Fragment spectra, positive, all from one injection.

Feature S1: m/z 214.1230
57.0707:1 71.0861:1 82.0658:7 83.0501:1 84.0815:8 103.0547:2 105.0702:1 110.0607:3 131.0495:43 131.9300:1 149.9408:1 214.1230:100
C14H16NO+; most likely C14H15NO as [M+H]+. No structure assigned. Retention 21.9 min.
Fragment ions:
- 214.1230 precursor
- 131.0495 C9H7O+ (loss of C5H9N)
- 110.0607 C6H8NO+ (loss of C8H8)
- 103.0547 C8H7+ (loss of C6H9NO)
- 84.0815 C5H10N+ (loss of C9H6O)
- 82.0658 C5H8N+ (loss of C9H8O)
Candidates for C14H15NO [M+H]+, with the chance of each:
- 9% 1-(3,4-dihydro-2H-pyridin-1-yl)-3-phenylprop-2-en-1-one, O=C(C=Cc1ccccc1)N1C=CCCC1
- 4% N-pent-4-ynyl-3-phenylprop-2-enamide, C#CCCCNC(=O)C=Cc1ccccc1
- 87% something else

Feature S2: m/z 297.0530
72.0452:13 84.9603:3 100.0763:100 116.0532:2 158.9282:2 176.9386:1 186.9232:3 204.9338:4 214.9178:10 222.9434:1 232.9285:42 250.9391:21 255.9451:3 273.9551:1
Composition C15H14KO4+; not identified further. Another ion of the same compound would help confirm this. Much of the strong signal is not assigned to this ion. Retention 21.9 min.

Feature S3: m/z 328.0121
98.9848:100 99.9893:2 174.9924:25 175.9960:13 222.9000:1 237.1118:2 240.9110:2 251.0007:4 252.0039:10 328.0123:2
Ion formula probably C9H19Cl3O4P+. The selected precursor is its M+1 isotope peak. Retention 22.8 min.

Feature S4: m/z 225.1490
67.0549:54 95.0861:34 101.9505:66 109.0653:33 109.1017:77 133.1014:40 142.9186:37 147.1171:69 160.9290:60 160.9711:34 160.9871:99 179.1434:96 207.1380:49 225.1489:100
Composition C13H21O3+; not identified further. Retention 24.4 min.
Fragment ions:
- 225.1489 precursor
- 207.1380 C13H19O2+ (loss of H2O)
- 179.1434 C12H19O+ (loss of CH2O2)
- 147.1171 C11H15+ (loss of C2H6O3)
- 133.1014 C10H13+ (loss of C3H8O3)
- 109.1017 C8H13+ (loss of C5H8O3)
- 109.0653 C7H9O+ (loss of C6H12O2)
- 95.0861 C7H11+ (loss of C6H10O3)
- 67.0549 C5H7+ (loss of C8H14O3)
Candidates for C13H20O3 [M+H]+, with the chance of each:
- 26% Methyl jasmonate, CCC=CCC1C(=O)CCC1CC(=O)OC
- 74% something else

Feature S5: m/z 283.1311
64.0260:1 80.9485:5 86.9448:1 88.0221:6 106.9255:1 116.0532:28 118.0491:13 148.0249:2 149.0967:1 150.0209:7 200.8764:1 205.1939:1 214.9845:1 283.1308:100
Composition C16H20NaO3+; not identified further. Another ion of the same compound would help confirm this. Retention 24.7 min.

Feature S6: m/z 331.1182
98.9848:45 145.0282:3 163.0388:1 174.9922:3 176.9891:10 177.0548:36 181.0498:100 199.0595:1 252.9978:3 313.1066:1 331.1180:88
Tentatively 2',3-Dihydroxy-4,4',6'-Trimethoxychalcone, COc1cc(O)c(C(=O)C=Cc2ccc(OC)c(O)c2)c(OC)c1 or a related isomer (C18H18O6, [M+H]+). Class: Linear 1,3-diarylpropanoids. Retention 24.8 min.
Fragment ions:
- 331.1180 precursor
- 181.0498 C9H9O4+ (loss of C9H10O2)
- 177.0548 C10H9O3+ (loss of C8H10O3)
Candidates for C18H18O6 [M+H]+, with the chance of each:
- 11% 2',3-Dihydroxy-4,4',6'-Trimethoxychalcone, COc1cc(O)c(C(=O)C=Cc2ccc(OC)c(O)c2)c(OC)c1
- 8% 2',4-Dihydroxy-3,4',6'-Trimethoxychalcone, COc1cc(O)c(C(=O)C=Cc2ccc(O)c(OC)c2)c(OC)c1
- 7% COc1cc(O)c(C(=O)C=Cc2ccc(O)cc2OC)c(OC)c1
- 6% COc1cc(O)c(C(=O)C=Cc2cccc(OC)c2O)c(OC)c1
- 68% something else

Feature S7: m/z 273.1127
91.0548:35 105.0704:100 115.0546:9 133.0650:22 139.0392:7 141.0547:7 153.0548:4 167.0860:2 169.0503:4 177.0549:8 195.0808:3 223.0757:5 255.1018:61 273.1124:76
C16H17O4+; most likely C16H16O4 as [M+H]+. No structure assigned. Class: Linear 1,3-diarylpropanoids. Retention 25.1 min.
Fragment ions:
- 273.1124 precursor
- 255.1018 C16H15O3+ (loss of H2O)
- 223.0757 C15H11O2+ (loss of CH6O2)
- 177.0549 C10H9O3+ (loss of C6H8O)
- 153.0548 C8H9O3+ (loss of C8H8O)
- 141.0547 C7H9O3+ (loss of C9H8O)
- 139.0392 C7H7O3+ (loss of C9H10O)
- 133.0650 C9H9O+ (loss of C7H8O3)
- 115.0546 C9H7+ (loss of C7H10O4)
- 105.0704 C8H9+ (loss of C8H8O4)
- 91.0548 C7H7+ (loss of C9H10O4)
Candidates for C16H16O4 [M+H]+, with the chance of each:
- 30% 2',6'-dihydroxy-4'-methoxydihydrochalcone, COc1cc(O)c(C(=O)CCc2ccccc2)c(O)c1
- 70% something else

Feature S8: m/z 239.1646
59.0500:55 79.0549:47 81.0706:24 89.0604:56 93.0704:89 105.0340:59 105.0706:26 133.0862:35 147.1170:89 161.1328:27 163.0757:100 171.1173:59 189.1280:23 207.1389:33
C14H23O3+; most likely C14H22O3 as [M+H]+. No structure assigned. Retention 26.1 min.
Fragment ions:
- 207.1389 C13H19O2+ (loss of CH4O)
- 189.1280 C13H17O+ (loss of CH6O2)
- 171.1173 C13H15+ (loss of CH8O3)
- 161.1328 C12H17+ (loss of C2H6O3)
- 147.1170 C11H15+ (loss of C3H8O3)
- 105.0706 C8H9+ (loss of C6H14O3)
- 105.0340 C7H5O+ (loss of C7H18O2)
- 93.0704 C7H9+ (loss of C7H14O3)
- 81.0706 C6H9+ (loss of C8H14O3)
- 79.0549 C6H7+ (loss of C8H16O3)
- 59.0500 C3H7O+ (loss of C11H16O2)

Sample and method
Organism: Piper methysticum
Instrument: Q Exactive
Sample metadata: strain: Honokane; material: stem
Title: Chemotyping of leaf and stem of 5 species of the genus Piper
Keywords: piper
